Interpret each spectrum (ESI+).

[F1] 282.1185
mass_to_charge=95.013; height=27
mass_to_charge=127.039; height=481; ion=C6H7O3+ (C4H13NO5 lost)
mass_to_charge=137.024; height=69; ion=C7H5O3+ (C3H15NO5 lost)
mass_to_charge=169.050; height=262; ion=C8H9O4+ (C2H11NO4 lost)
mass_to_charge=197.045; height=999; ion=C9H9O5+ (CH11NO3 lost)
mass_to_charge=208.133; height=31
mass_to_charge=215.056; height=36
mass_to_charge=233.066; height=35
mass_to_charge=264.087; height=28
mass_to_charge=264.124; height=60
mass_to_charge=264.160; height=30
mass_to_charge=265.119; height=24
-> C10H20NO8+; most likely C10H16O8 as [M+NH4]+. No structure assigned. Estimated probability 0.88. RT = 2.6 min

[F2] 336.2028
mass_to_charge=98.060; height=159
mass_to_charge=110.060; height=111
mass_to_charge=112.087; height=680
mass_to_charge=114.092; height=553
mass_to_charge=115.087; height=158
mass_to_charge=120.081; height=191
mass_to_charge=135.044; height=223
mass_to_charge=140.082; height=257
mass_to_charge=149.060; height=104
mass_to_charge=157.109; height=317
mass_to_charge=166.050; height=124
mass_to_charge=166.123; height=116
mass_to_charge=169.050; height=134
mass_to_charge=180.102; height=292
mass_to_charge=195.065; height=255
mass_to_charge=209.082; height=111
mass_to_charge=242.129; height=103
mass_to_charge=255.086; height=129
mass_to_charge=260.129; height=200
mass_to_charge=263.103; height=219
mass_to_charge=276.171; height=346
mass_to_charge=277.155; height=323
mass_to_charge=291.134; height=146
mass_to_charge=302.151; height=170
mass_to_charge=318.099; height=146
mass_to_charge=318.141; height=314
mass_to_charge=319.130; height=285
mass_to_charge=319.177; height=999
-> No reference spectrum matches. Ranked ion formulas (unconfirmed): C16H26N5O3+ 0.83. The first would be C16H25N5O3 as [M+H]+. If C16H26N5O3+: peaks explained: 319.177 C16H23N4O3+, 277.155 C15H21N2O3+, 276.171 C15H22N3O2+, 180.102 C10H14NO2+, 166.123 C10H16NO+, 166.050 C8H8NO3+, 157.109 C6H13N4O+, 149.060 C9H9O2+, 140.082 C6H10N3O+, 135.044 C8H7O2+, 120.081 C8H10N+, 115.087 C5H11N2O+, 114.092 C6H12NO+, 112.087 C5H10N3+, 110.060 C6H8NO+, 98.060 C5H8NO+. Neutral losses: NH3 to 319.177. RT = 2.7 min

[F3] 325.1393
mass_to_charge=122.072; height=110
mass_to_charge=123.080; height=69
mass_to_charge=124.076; height=99; ion=C7H10NO+
mass_to_charge=136.076; height=64; ion=C8H10NO+ (C7H11NO5 lost)
mass_to_charge=140.071; height=170; ion=C7H10NO2+ (C8H11NO4 lost)
mass_to_charge=173.096; height=64; ion=C12H13O+ (C3H8N2O5 lost)
mass_to_charge=205.084; height=61
mass_to_charge=207.077; height=96; ion=C10H11N2O3+ (C5H10O3 lost)
mass_to_charge=218.117; height=62
mass_to_charge=234.112; height=61
mass_to_charge=246.112; height=62; ion=C14H16NO3+ (CH5NO3 lost)
mass_to_charge=247.108; height=92; ion=C13H15N2O3+ (C2H6O3 lost)
mass_to_charge=248.091; height=68
mass_to_charge=261.120; height=89
mass_to_charge=262.108; height=112; ion=C14H16NO4+ (CH5NO2 lost)
mass_to_charge=263.140; height=75; ion=C14H19N2O3+ (CH2O3 lost)
mass_to_charge=265.118; height=120
mass_to_charge=279.134; height=156; ion=C14H19N2O4+ (CH2O2 lost)
mass_to_charge=280.117; height=124
mass_to_charge=289.117; height=120
mass_to_charge=290.104; height=101; ion=C15H16NO5+ (H2O + NH3 lost)
mass_to_charge=293.115; height=158; ion=C14H17N2O5+ (CH4O lost)
mass_to_charge=293.160; height=162
mass_to_charge=307.091; height=98
mass_to_charge=307.129; height=418
mass_to_charge=307.167; height=87
mass_to_charge=308.114; height=208; ion=C15H18NO6+ (NH3 lost)
mass_to_charge=325.140; height=999; ion=precursor
-> Ion formula C15H21N2O6+; adduct and structure open. Estimated probability 0.99. RT = 2.7 min

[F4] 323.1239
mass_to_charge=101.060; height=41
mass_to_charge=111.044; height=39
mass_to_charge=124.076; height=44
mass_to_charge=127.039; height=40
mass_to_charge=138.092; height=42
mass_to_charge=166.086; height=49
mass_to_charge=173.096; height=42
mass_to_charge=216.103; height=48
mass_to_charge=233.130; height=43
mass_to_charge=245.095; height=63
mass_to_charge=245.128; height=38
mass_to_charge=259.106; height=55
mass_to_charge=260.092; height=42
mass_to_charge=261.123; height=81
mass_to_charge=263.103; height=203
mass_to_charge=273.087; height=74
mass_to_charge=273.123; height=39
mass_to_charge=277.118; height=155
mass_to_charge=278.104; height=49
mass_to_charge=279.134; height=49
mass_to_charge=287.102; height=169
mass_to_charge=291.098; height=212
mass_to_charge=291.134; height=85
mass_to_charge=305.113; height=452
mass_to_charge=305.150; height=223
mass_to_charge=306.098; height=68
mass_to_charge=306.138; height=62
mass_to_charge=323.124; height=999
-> Ion formula C15H19N2O6+; adduct and structure open. RT = 2.7 min

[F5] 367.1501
mass_to_charge=83.050; height=78; ion=C5H7O+
mass_to_charge=95.050; height=89; ion=C6H7O+
mass_to_charge=110.061; height=88; ion=C6H8NO+
mass_to_charge=111.045; height=122; ion=C6H7O2+
mass_to_charge=113.060; height=113; ion=C6H9O2+
mass_to_charge=125.060; height=102; ion=C7H9O2+
mass_to_charge=137.060; height=81; ion=C8H9O2+
mass_to_charge=138.055; height=80; ion=C7H8NO2+
mass_to_charge=165.092; height=75; ion=C10H13O2+
mass_to_charge=201.092; height=77; ion=C13H13O2+ (C4H10N2O5 lost)
mass_to_charge=285.114; height=80
mass_to_charge=289.117; height=97; ion=C12H19NO7+•
mass_to_charge=303.093; height=89
mass_to_charge=303.128; height=118
mass_to_charge=304.119; height=94; ion=C16H18NO5+ (CH5NO2 lost)
mass_to_charge=305.148; height=78
mass_to_charge=307.129; height=133; ion=C15H19N2O5+ (C2H4O2 lost)
mass_to_charge=317.113; height=120
mass_to_charge=321.105; height=78
mass_to_charge=321.142; height=98
mass_to_charge=331.126; height=91
mass_to_charge=332.113; height=120; ion=C17H18NO6+ (H2O + NH3 lost)
mass_to_charge=335.124; height=206
mass_to_charge=349.101; height=195
mass_to_charge=349.140; height=507; ion=C17H21N2O6+ (H2O lost)
mass_to_charge=349.178; height=82
mass_to_charge=350.128; height=205
mass_to_charge=367.151; height=999; ion=precursor
-> C17H23N2O7+; most likely C17H22N2O7 as [M+H]+. No structure assigned. Estimated probability 0.76. RT = 2.7 min

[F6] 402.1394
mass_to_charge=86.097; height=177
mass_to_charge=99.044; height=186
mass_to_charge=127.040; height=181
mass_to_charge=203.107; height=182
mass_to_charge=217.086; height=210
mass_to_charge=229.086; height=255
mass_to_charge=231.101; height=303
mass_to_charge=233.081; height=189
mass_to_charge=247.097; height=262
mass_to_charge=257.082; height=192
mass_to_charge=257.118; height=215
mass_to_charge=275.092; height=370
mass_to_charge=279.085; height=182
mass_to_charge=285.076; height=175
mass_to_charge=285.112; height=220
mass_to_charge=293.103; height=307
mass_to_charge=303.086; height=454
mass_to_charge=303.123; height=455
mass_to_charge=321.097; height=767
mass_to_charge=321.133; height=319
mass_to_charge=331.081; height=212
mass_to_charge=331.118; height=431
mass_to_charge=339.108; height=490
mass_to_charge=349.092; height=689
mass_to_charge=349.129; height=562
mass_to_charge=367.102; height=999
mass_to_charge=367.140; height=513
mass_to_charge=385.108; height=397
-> C17H24NO10+; most likely C17H20O10 as [M+NH4]+. No structure assigned. RT = 2.8 min

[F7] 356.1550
mass_to_charge=83.050; height=333; ion=C5H7O+
mass_to_charge=85.029; height=686; ion=C4H5O2+
mass_to_charge=87.045; height=269; ion=C4H7O2+
mass_to_charge=99.045; height=437; ion=C5H7O2+
mass_to_charge=101.060; height=211; ion=C5H9O2+
mass_to_charge=111.045; height=554; ion=C6H7O2+
mass_to_charge=113.024; height=474; ion=C5H5O3+
mass_to_charge=127.039; height=999; ion=C6H7O3+
mass_to_charge=143.070; height=248; ion=C7H11O3+
mass_to_charge=145.050; height=226; ion=C6H9O4+
mass_to_charge=151.039; height=201; ion=C8H7O3+
mass_to_charge=155.034; height=373; ion=C7H7O4+
mass_to_charge=169.050; height=510; ion=C8H9O4+ (C5H17NO6 lost)
mass_to_charge=179.034; height=483; ion=C9H7O4+ (C4H19NO6 lost)
mass_to_charge=197.045; height=188
mass_to_charge=239.055; height=936; ion=C11H11O6+ (C2H15NO4 lost)
mass_to_charge=253.070; height=266
mass_to_charge=257.063; height=304
mass_to_charge=271.082; height=206; ion=C12H15O7+ (CH11NO3 lost)
mass_to_charge=292.119; height=239
mass_to_charge=293.105; height=238
mass_to_charge=303.124; height=224
mass_to_charge=320.113; height=242
mass_to_charge=321.099; height=495
mass_to_charge=321.136; height=305
mass_to_charge=338.126; height=380
mass_to_charge=339.110; height=484
mass_to_charge=339.149; height=187
-> C13H26NO10+; most likely C13H22O10 as [M+NH4]+. No structure assigned. Estimated probability 0.89. RT = 2.8 min

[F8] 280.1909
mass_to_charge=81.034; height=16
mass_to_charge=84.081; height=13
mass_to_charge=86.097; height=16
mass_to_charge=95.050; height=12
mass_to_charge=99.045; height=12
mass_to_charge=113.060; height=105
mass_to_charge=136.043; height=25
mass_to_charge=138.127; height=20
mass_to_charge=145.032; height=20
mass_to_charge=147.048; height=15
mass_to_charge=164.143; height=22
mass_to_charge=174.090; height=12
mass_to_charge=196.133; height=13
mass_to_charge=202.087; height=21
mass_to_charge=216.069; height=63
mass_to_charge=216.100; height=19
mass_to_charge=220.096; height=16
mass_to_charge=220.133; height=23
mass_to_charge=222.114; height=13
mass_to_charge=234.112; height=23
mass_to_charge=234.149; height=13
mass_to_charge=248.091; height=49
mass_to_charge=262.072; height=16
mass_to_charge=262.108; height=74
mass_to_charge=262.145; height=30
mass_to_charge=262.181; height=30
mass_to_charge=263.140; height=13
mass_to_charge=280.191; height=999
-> Tentative composition C16H26NO3+. A better scan would help confirm this. RT = 2.8 min

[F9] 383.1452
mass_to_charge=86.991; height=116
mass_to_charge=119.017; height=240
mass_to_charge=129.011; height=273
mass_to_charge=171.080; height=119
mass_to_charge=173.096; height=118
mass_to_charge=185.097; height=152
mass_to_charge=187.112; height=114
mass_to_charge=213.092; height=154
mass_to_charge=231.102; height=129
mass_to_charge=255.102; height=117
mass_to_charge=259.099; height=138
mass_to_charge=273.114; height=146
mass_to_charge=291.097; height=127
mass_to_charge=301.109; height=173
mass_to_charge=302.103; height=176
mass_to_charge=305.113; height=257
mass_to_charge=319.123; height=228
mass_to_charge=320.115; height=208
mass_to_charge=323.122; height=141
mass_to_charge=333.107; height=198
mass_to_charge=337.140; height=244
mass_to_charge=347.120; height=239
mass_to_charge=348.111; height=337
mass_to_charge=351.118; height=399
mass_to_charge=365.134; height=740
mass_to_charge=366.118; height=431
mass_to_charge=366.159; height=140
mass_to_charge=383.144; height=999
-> Ion formula C17H23N2O8+; adduct and structure open. A better scan would help confirm this. RT = 2.8 min

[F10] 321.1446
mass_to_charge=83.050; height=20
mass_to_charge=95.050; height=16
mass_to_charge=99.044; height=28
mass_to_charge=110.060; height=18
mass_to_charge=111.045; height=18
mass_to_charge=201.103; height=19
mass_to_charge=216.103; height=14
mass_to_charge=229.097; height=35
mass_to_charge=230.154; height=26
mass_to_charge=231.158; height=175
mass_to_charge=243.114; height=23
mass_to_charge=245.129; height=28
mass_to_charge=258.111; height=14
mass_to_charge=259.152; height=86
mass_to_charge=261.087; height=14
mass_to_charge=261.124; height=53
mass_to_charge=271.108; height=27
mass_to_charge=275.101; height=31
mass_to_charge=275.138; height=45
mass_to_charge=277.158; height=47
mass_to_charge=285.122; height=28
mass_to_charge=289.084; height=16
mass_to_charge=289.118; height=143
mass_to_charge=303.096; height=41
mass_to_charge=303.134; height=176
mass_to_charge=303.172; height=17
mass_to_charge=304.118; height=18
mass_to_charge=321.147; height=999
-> Ion formula C16H21N2O5+; adduct and structure open. A better scan would help confirm this. RT = 2.9 min

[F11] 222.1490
mass_to_charge=79.055; height=15
mass_to_charge=84.081; height=14
mass_to_charge=86.097; height=15
mass_to_charge=91.055; height=66; ion=C7H7+ (C6H13NO2 lost)
mass_to_charge=99.045; height=15
mass_to_charge=105.070; height=467; ion=C8H9+ (C5H11NO2 lost)
mass_to_charge=107.050; height=16
mass_to_charge=108.081; height=30; ion=C7H10N+ (C6H10O2 lost)
mass_to_charge=122.097; height=26; ion=C8H12N+ (C5H8O2 lost)
mass_to_charge=130.087; height=14
mass_to_charge=148.076; height=34; ion=C9H10NO+ (C4H10O lost)
mass_to_charge=148.112; height=22; ion=C10H14N+ (C3H6O2 lost)
mass_to_charge=150.091; height=59; ion=C9H12NO+ (C4H8O lost)
mass_to_charge=161.084; height=74; ion=C10H11NO+•
mass_to_charge=162.091; height=62; ion=C10H12NO+ (C3H8O lost)
mass_to_charge=162.128; height=15
mass_to_charge=176.070; height=37
mass_to_charge=176.107; height=129; ion=C11H14NO+ (C2H6O lost)
mass_to_charge=176.142; height=18
mass_to_charge=178.086; height=19
mass_to_charge=180.066; height=16
mass_to_charge=189.079; height=14
mass_to_charge=190.086; height=123
mass_to_charge=194.118; height=25; ion=C11H16NO2+ (C2H4 lost)
mass_to_charge=204.066; height=39
mass_to_charge=204.102; height=312
mass_to_charge=204.137; height=41
mass_to_charge=222.149; height=999; ion=precursor
-> Tentative composition C13H20NO2+. Estimated probability 0.89. RT = 2.9 min

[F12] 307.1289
mass_to_charge=83.050; height=31; ion=C5H7O+
mass_to_charge=85.029; height=38; ion=C4H5O2+
mass_to_charge=87.045; height=39; ion=C4H7O2+
mass_to_charge=95.050; height=33; ion=C6H7O+
mass_to_charge=99.044; height=32; ion=C5H7O2+
mass_to_charge=104.027; height=54; ion=C7H4O+•
mass_to_charge=110.060; height=29; ion=C6H8NO+ (C9H11NO4 lost)
mass_to_charge=111.044; height=34; ion=C6H7O2+ (C9H12N2O3 lost)
mass_to_charge=113.060; height=68; ion=C6H9O2+ (C9H10N2O3 lost)
mass_to_charge=115.039; height=44; ion=C5H7O3+ (C10H12N2O2 lost)
mass_to_charge=127.039; height=53; ion=C6H7O3+ (C9H12N2O2 lost)
mass_to_charge=139.039; height=31; ion=C7H7O3+ (C8H12N2O2 lost)
mass_to_charge=202.087; height=30; ion=C12H12NO2+ (C3H7NO3 lost)
mass_to_charge=216.102; height=30; ion=C13H14NO2+ (C2H5NO3 lost)
mass_to_charge=229.100; height=40
mass_to_charge=245.129; height=52; ion=C14H17N2O2+ (CH2O3 lost)
mass_to_charge=247.109; height=80; ion=C13H15N2O3+ (C2H4O2 lost)
mass_to_charge=257.093; height=44; ion=C14H13N2O3+ (CH6O2 lost)
mass_to_charge=261.125; height=87; ion=C14H17N2O3+ (CH2O2 lost)
mass_to_charge=262.106; height=46
mass_to_charge=263.139; height=50; ion=C14H19N2O3+ (CO2 lost)
mass_to_charge=271.107; height=38
mass_to_charge=275.103; height=119; ion=C14H15N2O4+ (CH4O lost)
mass_to_charge=275.138; height=57
mass_to_charge=289.118; height=283
mass_to_charge=289.155; height=105
mass_to_charge=290.103; height=55; ion=C15H16NO5+ (NH3 lost)
mass_to_charge=307.129; height=999; ion=precursor
-> Tentative composition C15H19N2O5+. Estimated probability 0.85. RT = 2.9 min

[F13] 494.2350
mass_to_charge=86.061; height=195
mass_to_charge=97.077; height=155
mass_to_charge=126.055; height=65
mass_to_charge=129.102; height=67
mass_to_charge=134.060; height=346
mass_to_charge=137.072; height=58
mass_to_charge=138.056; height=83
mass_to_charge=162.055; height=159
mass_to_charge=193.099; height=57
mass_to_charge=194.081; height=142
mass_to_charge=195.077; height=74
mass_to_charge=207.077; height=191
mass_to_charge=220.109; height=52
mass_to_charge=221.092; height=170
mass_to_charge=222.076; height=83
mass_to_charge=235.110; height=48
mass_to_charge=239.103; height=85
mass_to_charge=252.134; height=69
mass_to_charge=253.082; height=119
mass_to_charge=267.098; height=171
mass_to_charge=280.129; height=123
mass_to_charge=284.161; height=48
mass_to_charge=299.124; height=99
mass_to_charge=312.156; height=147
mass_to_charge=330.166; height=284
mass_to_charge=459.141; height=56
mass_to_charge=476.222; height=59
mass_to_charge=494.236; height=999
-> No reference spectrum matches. No formula scored well. Small ions: 138.056 C7H8NO2+, 137.072 C7H9N2O+, 126.055 C6H8NO2+, 97.077 C5H9N2+, 86.061 C4H8NO+. RT = 2.9 min

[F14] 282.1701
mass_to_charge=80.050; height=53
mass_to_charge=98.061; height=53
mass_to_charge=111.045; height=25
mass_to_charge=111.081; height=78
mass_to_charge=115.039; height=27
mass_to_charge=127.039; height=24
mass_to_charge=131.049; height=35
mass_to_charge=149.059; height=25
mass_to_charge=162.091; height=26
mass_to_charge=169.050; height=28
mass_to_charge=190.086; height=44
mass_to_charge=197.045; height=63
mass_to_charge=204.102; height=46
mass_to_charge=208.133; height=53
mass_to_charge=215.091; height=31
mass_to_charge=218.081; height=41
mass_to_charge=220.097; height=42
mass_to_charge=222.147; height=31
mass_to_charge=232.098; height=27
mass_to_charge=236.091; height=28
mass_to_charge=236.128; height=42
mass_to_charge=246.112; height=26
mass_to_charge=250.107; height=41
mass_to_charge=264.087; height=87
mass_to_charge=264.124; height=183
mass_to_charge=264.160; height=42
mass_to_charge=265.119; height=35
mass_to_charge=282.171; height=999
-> Tentative composition C15H24NO4+. RT = 3.0 min

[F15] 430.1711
mass_to_charge=97.029; height=272; ion=C5H5O2+
mass_to_charge=99.045; height=403; ion=C5H7O2+
mass_to_charge=111.045; height=351; ion=C6H7O2+
mass_to_charge=127.039; height=423; ion=C6H7O3+
mass_to_charge=141.055; height=293; ion=C7H9O3+
mass_to_charge=155.034; height=301; ion=C7H7O4+
mass_to_charge=169.050; height=290; ion=C8H9O4+
mass_to_charge=243.102; height=302
mass_to_charge=275.092; height=254
mass_to_charge=285.113; height=318; ion=C17H17O4+ (C2H11NO6 lost)
mass_to_charge=289.108; height=268; ion=C16H17O5+ (C3H11NO5 lost)
mass_to_charge=303.087; height=304; ion=C16H15O6+ (C3H13NO4 lost)
mass_to_charge=303.123; height=312; ion=C17H19O5+ (C2H9NO5 lost)
mass_to_charge=313.108; height=325; ion=C18H17O5+ (CH11NO5 lost)
mass_to_charge=317.104; height=255; ion=C17H17O6+ (C2H11NO4 lost)
mass_to_charge=331.082; height=303; ion=C17H15O7+ (C2H13NO3 lost)
mass_to_charge=331.118; height=597; ion=C18H19O6+ (CH9NO4 lost)
mass_to_charge=349.092; height=519; ion=C17H17O8+ (C2H11NO2 lost)
mass_to_charge=349.129; height=768; ion=C18H21O7+ (CH7NO3 lost)
mass_to_charge=359.113; height=478; ion=C19H19O7+ (H9NO3 lost)
mass_to_charge=367.101; height=355
mass_to_charge=367.138; height=319
mass_to_charge=377.085; height=409
mass_to_charge=377.124; height=897; ion=C19H21O8+ (2 H2O + NH3 lost)
mass_to_charge=395.097; height=565
mass_to_charge=395.140; height=999
mass_to_charge=413.152; height=422
mass_to_charge=430.172; height=317; ion=precursor
-> Ion formula C19H28NO10+; adduct and structure open. Estimated probability 1.00. RT = 3.0 min

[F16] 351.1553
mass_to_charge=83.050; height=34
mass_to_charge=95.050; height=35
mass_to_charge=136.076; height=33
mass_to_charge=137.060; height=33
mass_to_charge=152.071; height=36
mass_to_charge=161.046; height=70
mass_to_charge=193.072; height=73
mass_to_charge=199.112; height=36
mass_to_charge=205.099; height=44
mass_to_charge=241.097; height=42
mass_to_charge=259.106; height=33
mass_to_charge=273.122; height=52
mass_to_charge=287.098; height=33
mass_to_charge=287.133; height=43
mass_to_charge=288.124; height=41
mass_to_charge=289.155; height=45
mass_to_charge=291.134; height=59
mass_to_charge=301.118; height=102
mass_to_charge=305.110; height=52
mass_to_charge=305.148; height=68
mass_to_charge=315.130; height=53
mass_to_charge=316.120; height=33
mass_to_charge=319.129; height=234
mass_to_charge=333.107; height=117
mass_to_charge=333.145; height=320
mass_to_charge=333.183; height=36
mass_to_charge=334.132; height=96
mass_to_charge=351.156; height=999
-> C17H23N2O6+; most likely C17H22N2O6 as [M+H]+. No structure assigned. RT = 3.0 min

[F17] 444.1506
mass_to_charge=85.029; height=309; ion=C4H5O2+
mass_to_charge=97.029; height=359; ion=C5H5O2+
mass_to_charge=99.045; height=553; ion=C5H7O2+
mass_to_charge=111.045; height=481; ion=C6H7O2+
mass_to_charge=127.039; height=385; ion=C6H7O3+
mass_to_charge=155.034; height=340; ion=C7H7O4+
mass_to_charge=169.050; height=302; ion=C8H9O4+
mass_to_charge=224.092; height=398; ion=C11H14NO4+
mass_to_charge=229.086; height=270; ion=C14H13O3+
mass_to_charge=249.096; height=338
mass_to_charge=252.087; height=287; ion=C12H14NO5+ (C7H12O6 lost)
mass_to_charge=271.097; height=272; ion=C16H15O4+ (C3H11NO7 lost)
mass_to_charge=289.108; height=290; ion=C16H17O5+ (C3H9NO6 lost)
mass_to_charge=317.103; height=374; ion=C17H17O6+ (C2H9NO5 lost)
mass_to_charge=327.123; height=321
mass_to_charge=335.113; height=294; ion=C17H19O7+ (C2H7NO4 lost)
mass_to_charge=345.097; height=522; ion=C18H17O7+ (CH9NO4 lost)
mass_to_charge=345.134; height=370
mass_to_charge=363.105; height=754
mass_to_charge=363.147; height=324
mass_to_charge=373.129; height=420
mass_to_charge=381.116; height=536
mass_to_charge=391.096; height=633
mass_to_charge=391.146; height=601
mass_to_charge=409.106; height=999
mass_to_charge=409.153; height=470
mass_to_charge=427.117; height=464
mass_to_charge=444.156; height=280; ion=precursor
-> Ion formula C19H26NO11+; adduct and structure open. A better scan would help confirm this. Estimated probability 0.97. RT = 3.0 min

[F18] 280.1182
mass_to_charge=86.097; height=53; ion=C5H12N+ (C9H6O5 lost)
mass_to_charge=98.061; height=52; ion=C5H8NO+ (C9H10O4 lost)
mass_to_charge=111.044; height=117; ion=C6H7O2+ (C8H11NO3 lost)
mass_to_charge=124.076; height=63; ion=C7H10NO+ (C7H8O4 lost)
mass_to_charge=136.062; height=48
mass_to_charge=138.128; height=50
mass_to_charge=143.071; height=45; ion=C7H11O3+ (C7H7NO2 lost)
mass_to_charge=147.092; height=55
mass_to_charge=148.096; height=53
mass_to_charge=171.066; height=47; ion=C8H11O4+ (C6H7NO lost)
mass_to_charge=174.091; height=84; ion=C11H12NO+ (C3H6O4 lost)
mass_to_charge=188.057; height=162; ion=C7H10NO5+ (C7H8 lost)
mass_to_charge=188.071; height=49; ion=C11H10NO2+ (C3H8O3 lost)
mass_to_charge=202.086; height=124; ion=C12H12NO2+ (C2H6O3 lost)
mass_to_charge=220.099; height=99
mass_to_charge=220.132; height=74
mass_to_charge=230.081; height=61; ion=C13H12NO3+ (CH6O2 lost)
mass_to_charge=234.112; height=110
mass_to_charge=244.097; height=47
mass_to_charge=245.102; height=62
mass_to_charge=248.092; height=643; ion=C13H14NO4+ (CH4O lost)
mass_to_charge=262.069; height=66
mass_to_charge=262.106; height=307
mass_to_charge=262.145; height=83
mass_to_charge=262.181; height=104
mass_to_charge=263.106; height=45
mass_to_charge=263.139; height=54
mass_to_charge=280.118; height=999; ion=precursor
-> C14H18NO5+; most likely C14H17NO5 as [M+H]+. No structure assigned. Estimated probability 0.85. RT = 3.0 min

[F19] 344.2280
mass_to_charge=87.045; height=33
mass_to_charge=89.060; height=999; ion=C4H9O2+
mass_to_charge=130.086; height=21
mass_to_charge=133.086; height=726; ion=C6H13O3+
mass_to_charge=177.112; height=154; ion=C8H17O4+ (C6H17NO4 lost)
mass_to_charge=235.096; height=22
mass_to_charge=239.149; height=34
mass_to_charge=263.091; height=43
mass_to_charge=281.102; height=40
mass_to_charge=283.175; height=36
mass_to_charge=291.086; height=34
mass_to_charge=291.123; height=26
mass_to_charge=309.097; height=60
mass_to_charge=309.133; height=34
mass_to_charge=326.123; height=22
mass_to_charge=327.108; height=50
mass_to_charge=327.202; height=327; ion=C14H31O8+ (NH3 lost)
-> [M+NH4]+ of C14H30O8; probably heptaethylene glycol, OCCOCCOCCOCCOCCOCCOCCO or a near isomer. Estimated probability 0.90. RT = 3.0 min.
Chance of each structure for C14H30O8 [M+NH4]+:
heptaethylene glycol, OCCOCCOCCOCCOCCOCCOCCO, p=0.15
not listed, p=0.85

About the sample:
Source given for the study: environmental samples
Instrument: Q Exactive
Extract: solid-phase extraction, PPL cartridge
Material: seawater dissolved organic matter
Setting: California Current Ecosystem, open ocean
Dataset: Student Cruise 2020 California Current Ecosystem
Keywords: DOM, Ocean, CCE
Repository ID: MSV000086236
